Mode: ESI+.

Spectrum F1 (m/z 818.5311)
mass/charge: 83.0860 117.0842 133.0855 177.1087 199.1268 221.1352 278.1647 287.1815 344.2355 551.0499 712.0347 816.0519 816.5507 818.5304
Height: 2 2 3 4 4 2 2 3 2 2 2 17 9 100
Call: Tentative composition C46H77NO9P+. A better scan would help confirm this. RT 7.8 min.

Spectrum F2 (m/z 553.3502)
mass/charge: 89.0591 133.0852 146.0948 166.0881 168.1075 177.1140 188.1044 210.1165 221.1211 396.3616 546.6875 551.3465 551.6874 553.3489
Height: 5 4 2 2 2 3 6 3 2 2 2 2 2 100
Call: Tentative composition C32H50NaO6+. A better scan would help confirm this. RT 7.8 min.

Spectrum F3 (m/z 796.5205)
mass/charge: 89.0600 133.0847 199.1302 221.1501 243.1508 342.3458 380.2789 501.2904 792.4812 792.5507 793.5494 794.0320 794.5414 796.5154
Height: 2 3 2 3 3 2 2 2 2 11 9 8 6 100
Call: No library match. No formula scored well. Low-mass fragments fit 89.0600 C4H9O2+. Commonly read as 89.0600 (polyethylene glycol unit), though other structures fit. RT 7.8 min.

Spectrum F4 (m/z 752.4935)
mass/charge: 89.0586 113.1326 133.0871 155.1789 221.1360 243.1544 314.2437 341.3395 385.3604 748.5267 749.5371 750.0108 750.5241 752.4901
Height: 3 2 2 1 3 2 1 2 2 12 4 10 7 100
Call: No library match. No formula scored well. Low-mass fragments fit 155.1789 C11H23+, 113.1326 C8H17+. RT 7.9 min.

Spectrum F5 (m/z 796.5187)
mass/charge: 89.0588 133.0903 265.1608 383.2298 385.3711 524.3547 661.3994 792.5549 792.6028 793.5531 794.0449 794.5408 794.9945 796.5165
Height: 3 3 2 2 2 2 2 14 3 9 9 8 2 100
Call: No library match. No formula scored well. Low-mass fragments fit 89.0588 C4H9O2+. Commonly read as 89.0588 (polyethylene glycol unit), though other structures fit. RT 7.9 min.

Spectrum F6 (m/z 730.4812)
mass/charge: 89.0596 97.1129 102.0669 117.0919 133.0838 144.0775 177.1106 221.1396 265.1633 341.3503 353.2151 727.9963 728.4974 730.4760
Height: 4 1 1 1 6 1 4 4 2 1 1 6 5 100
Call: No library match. No formula scored well. Low-mass fragments fit 89.0596 C4H9O2+. Commonly read as 89.0596 (polyethylene glycol unit), though other structures fit. RT 7.9 min.

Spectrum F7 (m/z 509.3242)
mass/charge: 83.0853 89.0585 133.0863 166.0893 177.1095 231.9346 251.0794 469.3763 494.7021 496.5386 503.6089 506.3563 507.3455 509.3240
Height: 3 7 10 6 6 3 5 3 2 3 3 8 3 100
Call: Tentative composition C25H50O8P+. RT 7.9 min.

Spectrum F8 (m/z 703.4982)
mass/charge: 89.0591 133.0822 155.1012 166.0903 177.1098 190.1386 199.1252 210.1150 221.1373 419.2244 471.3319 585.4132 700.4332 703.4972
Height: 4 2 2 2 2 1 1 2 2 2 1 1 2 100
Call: Tentative composition C36H72NaO11+. A better scan would help confirm this. RT 7.9 min.
